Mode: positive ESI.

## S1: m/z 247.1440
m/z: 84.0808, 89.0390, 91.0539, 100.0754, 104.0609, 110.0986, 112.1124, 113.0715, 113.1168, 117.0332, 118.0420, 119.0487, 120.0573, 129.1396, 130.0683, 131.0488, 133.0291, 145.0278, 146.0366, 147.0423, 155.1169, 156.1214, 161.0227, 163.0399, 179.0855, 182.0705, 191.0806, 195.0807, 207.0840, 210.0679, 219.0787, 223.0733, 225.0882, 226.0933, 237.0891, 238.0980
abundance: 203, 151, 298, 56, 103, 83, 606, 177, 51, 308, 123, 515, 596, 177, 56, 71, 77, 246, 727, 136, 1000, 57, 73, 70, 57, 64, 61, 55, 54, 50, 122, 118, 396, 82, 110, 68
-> Low-mass fragments fit 112.1124 C7H14N+, 100.0754 C5H10NO+, 91.0539 C7H7+, 89.0390 C7H5+, 84.0808 C5H10N+. No formula scored well. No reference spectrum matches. Eluted at 3.4 min.

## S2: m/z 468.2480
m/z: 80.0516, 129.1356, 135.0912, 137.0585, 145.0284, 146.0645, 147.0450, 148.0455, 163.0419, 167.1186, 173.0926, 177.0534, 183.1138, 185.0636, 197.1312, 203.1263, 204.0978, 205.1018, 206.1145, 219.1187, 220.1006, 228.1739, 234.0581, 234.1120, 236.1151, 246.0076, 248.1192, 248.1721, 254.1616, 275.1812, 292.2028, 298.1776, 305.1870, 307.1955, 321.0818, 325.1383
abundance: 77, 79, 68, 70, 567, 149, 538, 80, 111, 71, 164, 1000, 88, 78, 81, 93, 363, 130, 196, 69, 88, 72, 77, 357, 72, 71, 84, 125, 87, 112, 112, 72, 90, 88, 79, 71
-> [M+H]+ of C26H33N3O5; a weak lead is COc1cc(C=CC(=O)NCCCNCCCCNC(=O)C=Cc2ccc(O)cc2)ccc1O or something close to it. Estimated probability 0.51. Eluted at 3.7 min.
Fragment ions: 135.0912 C8H11N2+ | 145.0284 C9H5O2+ | 173.0926 C7H13N2O3+ | 177.0534 C10H9O3+ | 197.1312 C15H17+ | 204.0978 C7H14N3O4+ | 228.1739 C16H22N+ | 234.1120 C13H16NO3+ | 292.2028 C18H28O3+•
Ranked candidates for C26H33N3O5 [M+H]+: COc1cc(C=CC(=O)NCCCNCCCCNC(=O)C=Cc2ccc(O)cc2)ccc1O, p=0.09 | COc1cc(C=CC(=O)NCCCN(CCCCN)C(=O)C=Cc2ccc(O)cc2)ccc1O, p=0.07 | COc1cc(C=CC(=O)NCCCCNCCCNC(=O)C=Cc2ccc(O)cc2)ccc1O, p=0.06 | COc1cc(C=CC(=O)N(CCCN)CCCCNC(=O)C=Cc2ccc(O)cc2)ccc1O, p=0.05 | something else, p=0.73

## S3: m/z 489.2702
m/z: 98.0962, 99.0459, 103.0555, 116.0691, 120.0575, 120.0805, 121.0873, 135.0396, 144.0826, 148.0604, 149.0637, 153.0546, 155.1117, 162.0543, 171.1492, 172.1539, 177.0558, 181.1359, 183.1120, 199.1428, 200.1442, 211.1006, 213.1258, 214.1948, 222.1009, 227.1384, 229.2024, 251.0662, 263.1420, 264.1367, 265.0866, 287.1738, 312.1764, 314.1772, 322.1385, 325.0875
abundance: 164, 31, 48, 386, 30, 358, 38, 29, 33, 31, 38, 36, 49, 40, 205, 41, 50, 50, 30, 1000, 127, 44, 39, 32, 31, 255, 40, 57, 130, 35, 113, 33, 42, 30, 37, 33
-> Ion formula probably C25H37N4O6+. Estimated probability 0.54. Eluted at 3.6 min.
Fragment ions: 98.0962 C6H12N+ | 120.0805 C8H10N+ | 162.0543 C9H8NO2+ | 171.1492 C9H19N2O+ | 199.1428 C10H19N2O2+ | 227.1384 C11H19N2O3+ | 251.0662 C11H11N2O5+ | 263.1420 C19H19O+

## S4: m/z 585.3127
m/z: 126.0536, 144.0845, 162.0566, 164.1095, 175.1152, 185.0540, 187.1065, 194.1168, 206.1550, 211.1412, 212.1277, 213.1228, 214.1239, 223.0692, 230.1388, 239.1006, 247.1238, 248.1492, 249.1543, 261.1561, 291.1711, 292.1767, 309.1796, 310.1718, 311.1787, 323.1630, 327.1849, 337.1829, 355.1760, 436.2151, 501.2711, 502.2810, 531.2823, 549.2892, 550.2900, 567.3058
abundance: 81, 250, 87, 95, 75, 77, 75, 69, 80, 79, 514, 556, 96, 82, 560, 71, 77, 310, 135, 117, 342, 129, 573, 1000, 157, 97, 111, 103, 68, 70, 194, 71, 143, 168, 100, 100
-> C27H45N4O10+; most likely C27H44N4O10 as [M+H]+. No structure assigned. Estimated probability 0.81. Eluted at 2.9 min.
Fragment ions: 187.1065 C8H15N2O3+ | 194.1168 C11H16NO2+ | 212.1277 C11H18NO3+ | 213.1228 C10H17N2O3+ | 230.1388 C11H20NO4+ | 248.1492 C11H22NO5+ | 261.1561 C10H21N4O4+ | 309.1796 C16H25N2O4+ | 311.1787 C24H23+ | 501.2711 C26H37N4O6+ (CH8O4 lost) | 531.2823 C27H39N4O7+ (3 H2O lost) | 549.2892 C27H41N4O8+ (2 H2O lost)
Ranked candidates for C27H44N4O10 [M+H]+: CC(C)CC(NCC(=O)C(O)C(O)C(O)CO)C(=O)N1CCCC1C(=O)N1CCCC1C(=O)N1CCCC1C(=O)O (in silico), p=0.11 | CCC(C)C(NCC(=O)C(O)C(O)C(O)CO)C(=O)N1CCCC1C(=O)N1CCCC1C(=O)N1CCCC1C(=O)O (in silico), p=0.03 | something else, p=0.86

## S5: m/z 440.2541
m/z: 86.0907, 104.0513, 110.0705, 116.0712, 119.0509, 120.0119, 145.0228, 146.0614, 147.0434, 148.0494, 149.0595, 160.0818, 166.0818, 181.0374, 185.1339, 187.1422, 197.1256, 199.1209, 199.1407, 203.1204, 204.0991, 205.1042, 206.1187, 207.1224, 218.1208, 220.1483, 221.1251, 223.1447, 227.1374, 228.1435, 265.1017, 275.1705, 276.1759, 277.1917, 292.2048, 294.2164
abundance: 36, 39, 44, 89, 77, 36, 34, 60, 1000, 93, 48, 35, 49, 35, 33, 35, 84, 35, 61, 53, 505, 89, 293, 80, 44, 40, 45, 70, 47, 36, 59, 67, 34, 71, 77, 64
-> C25H34N3O4+; most likely C25H33N3O4 as [M+H]+. No structure assigned. Estimated probability 0.74. Eluted at 3.6 min.
Fragment ions: 110.0705 C5H8N3+ | 116.0712 C5H10NO2+ | 147.0434 C9H7O2+ | 149.0595 C9H9O2+ | 166.0818 C4H12N3O4+ | 223.1447 C12H19N2O2+ | 292.2048 C21H26N+ (C4H8N2O4 lost) | 294.2164 C16H28N3O2+ (C9H6O2 lost)
Ranked candidates for C25H33N3O4 [M+H]+: O=C(C=Cc1ccc(O)cc1)NCCCNCCCCNC(=O)CCc1ccc(O)cc1 (in silico), p=0.15 | something else, p=0.85

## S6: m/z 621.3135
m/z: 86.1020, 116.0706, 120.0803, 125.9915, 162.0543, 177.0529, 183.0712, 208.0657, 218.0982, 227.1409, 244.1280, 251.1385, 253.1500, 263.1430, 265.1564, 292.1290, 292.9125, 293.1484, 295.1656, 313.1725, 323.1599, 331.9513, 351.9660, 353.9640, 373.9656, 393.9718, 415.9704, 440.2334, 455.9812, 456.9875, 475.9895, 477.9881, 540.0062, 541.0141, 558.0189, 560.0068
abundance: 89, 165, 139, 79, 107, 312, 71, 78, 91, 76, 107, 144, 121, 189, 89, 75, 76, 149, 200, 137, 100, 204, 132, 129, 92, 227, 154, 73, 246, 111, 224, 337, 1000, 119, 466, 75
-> Low-mass fragments fit 120.0803 C8H10N+, 116.0706 C5H10NO2+. No formula scored well. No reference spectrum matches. Eluted at 3.7 min.

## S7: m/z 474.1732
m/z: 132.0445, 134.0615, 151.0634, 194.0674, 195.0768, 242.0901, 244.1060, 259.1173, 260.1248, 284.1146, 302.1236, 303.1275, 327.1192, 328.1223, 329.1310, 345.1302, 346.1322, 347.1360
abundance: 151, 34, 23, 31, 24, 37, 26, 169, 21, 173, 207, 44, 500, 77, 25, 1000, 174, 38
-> Likely Folinic acid, Nc1nc(=O)c2c([nH]1)NCC(CNc1ccc(C(=O)NC(CCC(=O)O)C(=O)O)cc1)N2C=O (C20H23N7O7, [M+H]+). Class: Carboxylic acids and derivatives. Estimated probability 0.75. Eluted at 2.6 min.
Fragment ions: 132.0445 C8H6NO+ | 259.1173 C12H19O6+ | 284.1146 C14H14N5O2+ (C6H10N2O5 lost) | 345.1302 C15H17N6O4+ (C5H7NO3 lost)
Ranked candidates for C20H23N7O7 [M+H]+: Folinic acid, Nc1nc(=O)c2c([nH]1)NCC(CNc1ccc(C(=O)NC(CCC(=O)O)C(=O)O)cc1)N2C=O, p=0.75 | CN1C(=O)c2nc(N)nc(=O)n2CC1CNc1ccc(C(=O)NC(CCC(=O)O)C(=O)O)cc1, p=0.05 | 10-Formyltetrahydrofolate, Nc1nc2c(c(=O)[nH]1)NC(CN(C=O)c1ccc(C(=O)NC(CCC(=O)O)C(=O)O)cc1)CN2, p=0.03 | something else, p=0.17

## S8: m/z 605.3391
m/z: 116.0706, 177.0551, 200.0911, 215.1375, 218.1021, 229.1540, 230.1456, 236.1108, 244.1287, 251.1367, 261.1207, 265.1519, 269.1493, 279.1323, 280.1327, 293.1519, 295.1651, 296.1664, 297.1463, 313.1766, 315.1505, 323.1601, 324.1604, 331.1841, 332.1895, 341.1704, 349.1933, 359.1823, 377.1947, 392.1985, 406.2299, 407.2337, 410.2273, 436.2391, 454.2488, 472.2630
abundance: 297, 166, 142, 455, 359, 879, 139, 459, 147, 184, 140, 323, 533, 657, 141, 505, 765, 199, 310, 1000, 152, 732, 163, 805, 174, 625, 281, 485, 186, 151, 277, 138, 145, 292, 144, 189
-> C27H49N4O11+; most likely C27H48N4O11 as [M+H]+. No structure assigned. Estimated probability 0.90. Eluted at 3.4 min.
Fragment ions: 116.0706 C5H10NO2+ | 177.0551 C10H9O3+ | 200.0911 C9H14NO4+ | 218.1021 C9H16NO5+ | 229.1540 C11H21N2O3+ | 244.1287 C10H18N3O4+ | 269.1493 C13H21N2O4+ | 279.1323 C14H19N2O4+ | 280.1327 C18H18NO2+ | 295.1651 C15H23N2O4+ | 297.1463 C17H19N3O2+• | 315.1505 C9H23N4O8+ | 323.1601 C16H23N2O5+ | 341.1704 C16H25N2O6+ | 410.2273 C20H32N3O6+ (C7H17NO5 lost) | 472.2630 C22H38N3O8+ (C5H11NO3 lost)

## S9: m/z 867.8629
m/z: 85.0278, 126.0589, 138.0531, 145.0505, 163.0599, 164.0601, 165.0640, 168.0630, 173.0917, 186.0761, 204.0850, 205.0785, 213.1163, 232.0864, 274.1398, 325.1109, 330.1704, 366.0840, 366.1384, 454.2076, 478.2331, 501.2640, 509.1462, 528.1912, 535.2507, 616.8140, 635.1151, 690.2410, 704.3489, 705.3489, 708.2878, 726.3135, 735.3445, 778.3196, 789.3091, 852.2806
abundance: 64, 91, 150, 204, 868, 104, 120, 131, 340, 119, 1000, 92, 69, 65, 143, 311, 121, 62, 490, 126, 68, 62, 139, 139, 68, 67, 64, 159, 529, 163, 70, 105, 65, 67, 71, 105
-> Low-mass fragments fit 173.0917 C7H13N2O3+, 163.0599 C6H11O5+, 145.0505 C7H5N4+, 85.0278 C4H5O2+. No formula scored well. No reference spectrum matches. Eluted at 2.5 min.

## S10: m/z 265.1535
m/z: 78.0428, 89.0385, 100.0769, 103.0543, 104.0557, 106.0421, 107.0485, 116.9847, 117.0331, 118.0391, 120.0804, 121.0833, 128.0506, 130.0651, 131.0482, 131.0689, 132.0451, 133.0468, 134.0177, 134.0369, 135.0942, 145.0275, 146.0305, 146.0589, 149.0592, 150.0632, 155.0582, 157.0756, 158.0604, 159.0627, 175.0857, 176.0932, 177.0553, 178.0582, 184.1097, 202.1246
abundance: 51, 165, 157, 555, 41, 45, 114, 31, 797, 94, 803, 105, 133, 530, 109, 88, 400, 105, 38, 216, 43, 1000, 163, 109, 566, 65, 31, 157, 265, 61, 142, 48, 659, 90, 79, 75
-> [M+H]+ of C14H20N2O3; a weak lead is Feruloylputrescine, COc1cc(C=CC(=O)NCCCCN)ccc1O or something close to it. Estimated probability 0.58. Eluted at 2.9 min.
Fragment ions: 89.0385 C7H5+ (C7H16N2O3 lost) | 103.0543 C8H7+ (C6H14N2O3 lost) | 107.0485 C7H7O+ (C7H14N2O2 lost) | 117.0331 C8H5O+ (C6H16N2O2 lost) | 120.0804 C8H10N+ (C6H11NO3 lost) | 130.0651 C9H8N+ (C5H13NO3 lost) | 131.0482 C9H7O+ (C5H14N2O2 lost) | 132.0451 C8H6NO+ (C6H15NO2 lost) | 134.0369 C8H6O2+• | 145.0275 C9H5O2+ (C5H16N2O lost) | 146.0589 C9H8NO+ (C5H13NO2 lost) | 149.0592 C9H9O2+ (C5H12N2O lost) | 175.0857 C10H11N2O+ (C4H10O2 lost)
Ranked candidates for C14H20N2O3 [M+H]+: Feruloylputrescine, COc1cc(C=CC(=O)NCCCCN)ccc1O, p=0.44 | COc1ccc(C=CC(=O)NCCCCN)cc1O, p=0.34 | something else, p=0.22

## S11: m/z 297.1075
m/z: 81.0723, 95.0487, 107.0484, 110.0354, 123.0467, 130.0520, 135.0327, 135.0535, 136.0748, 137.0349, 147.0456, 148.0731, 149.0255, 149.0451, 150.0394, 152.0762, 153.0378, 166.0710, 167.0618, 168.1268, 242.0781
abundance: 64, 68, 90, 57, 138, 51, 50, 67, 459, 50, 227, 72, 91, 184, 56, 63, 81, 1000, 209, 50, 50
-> Low-mass fragments fit 95.0487 C6H7O+. Candidate ion formulas, none certain: C13H17N2O6+, score 0.38. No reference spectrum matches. Eluted at 1.0 min.

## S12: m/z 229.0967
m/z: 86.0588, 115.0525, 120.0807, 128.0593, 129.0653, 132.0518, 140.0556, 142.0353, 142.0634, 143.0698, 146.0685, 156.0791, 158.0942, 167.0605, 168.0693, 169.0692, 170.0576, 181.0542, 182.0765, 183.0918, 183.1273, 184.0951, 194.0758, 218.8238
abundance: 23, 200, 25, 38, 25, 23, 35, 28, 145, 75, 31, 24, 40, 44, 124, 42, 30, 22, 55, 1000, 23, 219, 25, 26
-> [M+H]+ of C13H12N2O2; best candidate, uncertain: CC1=NC(C(=O)O)Cc2c1[nH]c1ccccc21. This scan alone may not settle the call. Estimated probability 0.67. Eluted at 3.1 min.
Fragment ions: 167.0605 C11H7N2+ (C2H6O2 lost) | 183.0918 C12H11N2+ (CH2O2 lost)
Ranked candidates for C13H12N2O2 [M+H]+: CC1=NC(C(=O)O)Cc2c1[nH]c1ccccc21, p=0.67 | something else, p=0.33

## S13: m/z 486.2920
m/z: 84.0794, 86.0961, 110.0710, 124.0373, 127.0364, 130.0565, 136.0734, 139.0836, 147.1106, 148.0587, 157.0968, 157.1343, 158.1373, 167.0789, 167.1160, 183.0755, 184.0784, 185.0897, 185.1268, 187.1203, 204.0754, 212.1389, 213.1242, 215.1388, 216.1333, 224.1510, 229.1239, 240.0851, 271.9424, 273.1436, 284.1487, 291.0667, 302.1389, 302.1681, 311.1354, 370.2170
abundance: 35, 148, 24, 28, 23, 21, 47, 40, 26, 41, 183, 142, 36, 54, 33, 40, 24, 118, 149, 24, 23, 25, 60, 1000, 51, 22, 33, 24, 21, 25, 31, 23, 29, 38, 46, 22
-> C22H40N5O7+; most likely C22H39N5O7 as [M+H]+. No structure assigned. Class: Polypeptides. This scan alone may not settle the call. Estimated probability 0.93. Eluted at 3.1 min.
Fragment ions: 86.0961 C5H12N+ | 157.0968 C7H13N2O2+ | 183.0755 C8H11N2O3+ | 185.0897 C6H11N5O2+• | 215.1388 C10H19N2O3+ | 216.1333 C9H18N3O3+ | 311.1354 C13H19N4O5+ (C9H21NO2 lost)
Ranked candidates for C22H39N5O7 [M+H]+: CC(C)CC(N)C(=O)NC(C)C(=O)NC(CO)C(=O)N1CCCC1C(=O)NC(C(=O)O)C(C)C (in silico), p=0.08 | CC(C)CC(NC(=O)C(C)N)C(=O)NC(CO)C(=O)N1CCCC1C(=O)NC(C(=O)O)C(C)C (in silico), p=0.03 | something else, p=0.89

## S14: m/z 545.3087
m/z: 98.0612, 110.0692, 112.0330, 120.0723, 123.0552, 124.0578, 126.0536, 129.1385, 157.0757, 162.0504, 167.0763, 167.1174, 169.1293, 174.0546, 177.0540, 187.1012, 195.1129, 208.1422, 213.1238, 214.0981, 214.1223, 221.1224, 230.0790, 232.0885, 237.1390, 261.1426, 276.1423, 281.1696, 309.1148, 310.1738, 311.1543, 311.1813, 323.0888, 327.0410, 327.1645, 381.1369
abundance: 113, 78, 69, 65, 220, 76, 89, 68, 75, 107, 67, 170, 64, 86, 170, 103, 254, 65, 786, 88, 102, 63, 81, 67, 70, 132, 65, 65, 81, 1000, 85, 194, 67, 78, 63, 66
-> C27H41N6O6+; most likely C27H40N6O6 as [M+H]+. No structure assigned. This scan alone may not settle the call. Estimated probability 0.73. Eluted at 3.2 min.
Fragment ions: 123.0552 C6H7N2O+ | 129.1385 C7H17N2+ | 157.0757 C10H9N2+ | 162.0504 C4H8N3O4+ | 167.1174 C9H15N2O+ | 174.0546 C10H8NO2+ | 177.0540 C10H9O3+ | 195.1129 C10H15N2O2+ | 213.1238 C10H17N2O3+ | 214.1223 C14H16NO+ | 237.1390 C16H17N2+ | 281.1696 C11H25N2O6+ | 310.1738 C13H22N6O3+• | 311.1813 C13H23N6O3+ | 327.1645 C14H23N4O5+

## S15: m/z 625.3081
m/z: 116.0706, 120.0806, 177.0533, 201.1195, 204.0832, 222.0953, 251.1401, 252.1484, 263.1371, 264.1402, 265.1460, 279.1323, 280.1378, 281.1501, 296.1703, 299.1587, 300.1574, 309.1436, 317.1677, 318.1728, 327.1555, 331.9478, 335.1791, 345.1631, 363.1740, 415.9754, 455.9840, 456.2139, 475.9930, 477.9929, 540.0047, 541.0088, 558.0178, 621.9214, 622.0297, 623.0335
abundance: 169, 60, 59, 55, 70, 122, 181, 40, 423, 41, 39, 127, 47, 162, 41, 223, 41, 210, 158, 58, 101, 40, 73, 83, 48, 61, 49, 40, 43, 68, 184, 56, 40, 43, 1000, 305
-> C29H45N4O11+; most likely C29H44N4O11 as [M+H]+. No structure assigned. Eluted at 3.8 min.

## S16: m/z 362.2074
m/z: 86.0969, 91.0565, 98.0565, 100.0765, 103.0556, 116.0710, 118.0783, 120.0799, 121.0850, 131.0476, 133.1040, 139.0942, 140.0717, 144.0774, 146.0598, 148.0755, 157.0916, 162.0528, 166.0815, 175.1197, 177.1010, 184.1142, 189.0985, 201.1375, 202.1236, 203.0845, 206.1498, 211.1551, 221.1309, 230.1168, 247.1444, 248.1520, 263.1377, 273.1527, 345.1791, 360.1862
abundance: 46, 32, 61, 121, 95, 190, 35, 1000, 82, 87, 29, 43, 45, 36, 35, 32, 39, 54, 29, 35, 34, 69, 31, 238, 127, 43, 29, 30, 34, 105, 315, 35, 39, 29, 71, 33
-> [M+H]+ of C19H27N3O4; a weak lead is Val-Phe-Pro, CC(C)C(N)C(=O)NC(Cc1ccccc1)C(=O)N1CCCC1C(=O)O or something close to it. Estimated probability 0.52. Eluted at 3.4 min.
Fragment ions: 86.0969 C5H12N+ | 100.0765 C5H10NO+ | 116.0710 C5H10NO2+ | 120.0799 C8H10N+ | 201.1375 C13H17N2+ (C6H11NO4 lost) | 203.0845 C16H11+ (C3H17N3O4 lost) | 230.1168 C14H16NO2+ (C5H12N2O2 lost) | 247.1444 C14H19N2O2+ (C5H9NO2 lost) | 345.1791 C19H25N2O4+ (NH3 lost)
Ranked candidates for C19H27N3O4 [M+H]+: Val-Phe-Pro, CC(C)C(N)C(=O)NC(Cc1ccccc1)C(=O)N1CCCC1C(=O)O, p=0.07 | Phe-Val-Pro, CC(C)C(NC(=O)C(N)Cc1ccccc1)C(=O)N1CCCC1C(=O)O, p=0.05 | something else, p=0.88

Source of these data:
Species: Mus musculus
MS platform: maXis
Preparation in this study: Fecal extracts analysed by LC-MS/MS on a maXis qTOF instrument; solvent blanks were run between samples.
Sample metadata: method: maXis qTOF, LC-MS/MS; time: 48 hours; treatment: antibiotics (ampicillin, vancomycin, neomycin, metronidazole) and bile acid gavage; material: feces
Data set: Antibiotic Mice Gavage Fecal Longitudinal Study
